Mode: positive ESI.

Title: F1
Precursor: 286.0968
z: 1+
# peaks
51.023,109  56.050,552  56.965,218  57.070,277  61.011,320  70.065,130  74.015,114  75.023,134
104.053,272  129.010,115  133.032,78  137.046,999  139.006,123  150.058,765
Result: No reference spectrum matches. Candidate ion formulas, none certain: C10H16N5O3S+, score 0.47. By mass alone: 137.046 C5H5N4O+, 70.065 C4H8N+, 57.070 C4H9+, 56.050 C3H6N+, 51.023 C4H3+. It comes off at 98 s.

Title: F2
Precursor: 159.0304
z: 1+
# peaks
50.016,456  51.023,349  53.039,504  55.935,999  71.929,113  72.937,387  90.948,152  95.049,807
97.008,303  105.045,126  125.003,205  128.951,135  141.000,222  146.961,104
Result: Ion formula C6H8NO2S+; adduct and structure open. What was isolated is the M+1 isotope of that ion. It comes off at 153 s.

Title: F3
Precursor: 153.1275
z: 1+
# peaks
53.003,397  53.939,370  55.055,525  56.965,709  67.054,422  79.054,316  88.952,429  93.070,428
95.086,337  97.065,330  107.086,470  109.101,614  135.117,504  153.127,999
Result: Ion C10H17O+, likely [M+H]+ of C10H16O; structure open. It comes off at 291 s.
Peaks:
53.003 C3HO+
55.055 C4H7+
67.054 C5H7+
79.054 C6H7+
93.070 C7H9+
95.086 C7H11+
97.065 C6H9O+
107.086 C8H11+
109.101 C8H13+
135.117 C10H15+
153.127 C10H17O+ (precursor)
Chance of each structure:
Pulegone, CC(C)=C1CCC(C)CC1=O as [M+H]+ (0.23)
alpha-Campholenal, CC1=CCC(CC=O)C1(C)C as [M+H]+ (0.08)
dihydrocarvone, C=C(C)C1CCC(C)C(=O)C1 as [M+H]+ (0.08)
Citronellic acid, CC(C)=CCCC(C)CC(=O)O as [M+H-H2O]+ (0.07)
none of these (0.54)

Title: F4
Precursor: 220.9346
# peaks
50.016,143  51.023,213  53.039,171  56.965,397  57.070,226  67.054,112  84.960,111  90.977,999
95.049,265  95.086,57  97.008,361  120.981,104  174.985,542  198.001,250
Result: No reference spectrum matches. Formula: undetermined. It comes off at 294 s.

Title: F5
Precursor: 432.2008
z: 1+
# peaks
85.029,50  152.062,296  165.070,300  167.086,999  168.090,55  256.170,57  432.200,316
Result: [M]+ of C23H30NO7, probably Diphenhydramine N-glucuronide, C[N+](C)(CCOC(c1ccccc1)c1ccccc1)C1OC(C(=O)O)C(O)C(O)C1O. Class: Organooxygen compounds. It comes off at 442 s.
Peaks:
85.029 C4H5O2+
152.062 C12H8+•
165.070 C13H9+
167.086 C13H11+ from *C(c1ccccc1)c1ccccc1
256.170 C17H22NO+
432.200 C23H30NO7+ (precursor)
Chance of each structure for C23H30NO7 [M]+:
Diphenhydramine N-glucuronide, C[N+](C)(CCOC(c1ccccc1)c1ccccc1)C1OC(C(=O)O)C(O)C(O)C1O (0.77)
none of these (0.23)

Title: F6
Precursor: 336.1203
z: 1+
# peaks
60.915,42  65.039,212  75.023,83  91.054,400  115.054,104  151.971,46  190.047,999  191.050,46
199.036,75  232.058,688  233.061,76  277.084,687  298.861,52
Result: Ion C18H17F3NO2+, likely [M+H]+ of C18H16F3NO2; structure open. It comes off at 543 s.
Peaks:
115.054 C9H7+
190.047 C8H7F3NO+
232.058 C10H9F3NO2+
277.084 C16H12F3O+

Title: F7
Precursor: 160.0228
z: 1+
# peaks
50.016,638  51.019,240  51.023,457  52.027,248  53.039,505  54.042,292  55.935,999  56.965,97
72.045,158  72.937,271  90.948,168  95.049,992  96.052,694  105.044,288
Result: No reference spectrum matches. Formula: undetermined. By mass alone: 105.044 C6H5N2+, 72.045 C3H6NO+. It comes off at 562 s.

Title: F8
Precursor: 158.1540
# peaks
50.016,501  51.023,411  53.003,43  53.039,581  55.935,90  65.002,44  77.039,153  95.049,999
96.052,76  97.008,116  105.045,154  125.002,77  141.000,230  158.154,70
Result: Ion formula probably C9H20NO+. This spectrum alone may not be enough to confirm it. It comes off at 621 s.

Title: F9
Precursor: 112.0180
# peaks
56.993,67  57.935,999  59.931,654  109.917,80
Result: Likely inorganic or metal-containing ion. It comes off at 670 s.

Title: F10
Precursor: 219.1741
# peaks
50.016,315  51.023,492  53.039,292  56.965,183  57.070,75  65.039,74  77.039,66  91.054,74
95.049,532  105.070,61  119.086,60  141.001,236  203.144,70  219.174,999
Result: Ion C15H23O+, likely [M+H]+ of C15H22O; structure open. It comes off at 675 s.
Peaks:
50.016 C4H2+•
51.023 C4H3+
53.039 C4H5+
57.070 C4H9+
65.039 C5H5+
77.039 C6H5+
91.054 C7H7+
95.049 C6H7O+
105.070 C8H9+
119.086 C9H11+
203.144 C14H19O+
219.174 C15H23O+ (precursor)

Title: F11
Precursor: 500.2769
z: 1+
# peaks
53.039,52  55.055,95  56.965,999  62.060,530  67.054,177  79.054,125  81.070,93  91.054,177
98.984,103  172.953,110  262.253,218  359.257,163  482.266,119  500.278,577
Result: Ion formula probably C25H43NO7P+. It comes off at 686 s.
Peaks:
53.039 C4H5+
55.055 C4H7+
62.060 C2H8NO+
67.054 C5H7+
79.054 C6H7+
81.070 C6H9+
91.054 C7H7+
98.984 H4O4P+
262.253 C18H32N+
359.257 C23H35O3+
482.266 C25H41NO6P+
500.278 C25H43NO7P+ (precursor)

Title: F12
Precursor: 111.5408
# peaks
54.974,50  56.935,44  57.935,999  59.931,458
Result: Likely inorganic or metal-containing ion. It comes off at 697 s.

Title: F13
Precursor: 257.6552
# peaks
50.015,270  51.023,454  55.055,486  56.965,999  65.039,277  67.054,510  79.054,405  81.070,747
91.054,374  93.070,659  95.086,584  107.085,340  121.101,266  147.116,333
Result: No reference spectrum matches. Formula: undetermined. By mass alone: 55.055 C4H7+, 51.023 C4H3+. It comes off at 700 s.

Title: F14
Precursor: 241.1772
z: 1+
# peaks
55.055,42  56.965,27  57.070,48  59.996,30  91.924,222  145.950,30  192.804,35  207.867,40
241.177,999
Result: Ion formula probably C12H26NaO3+. It comes off at 706 s.

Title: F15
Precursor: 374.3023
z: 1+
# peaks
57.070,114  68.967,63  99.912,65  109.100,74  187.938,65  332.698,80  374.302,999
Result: Ion formula C22H41NNaO2+; adduct and structure open. Another ion of the same compound would help confirm this. It comes off at 920 s.

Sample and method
Organism or sample type: Homo sapiens
Mass spectrometer: Q Exactive
Clinical group: first episode psychosis
Material: plasma
Project: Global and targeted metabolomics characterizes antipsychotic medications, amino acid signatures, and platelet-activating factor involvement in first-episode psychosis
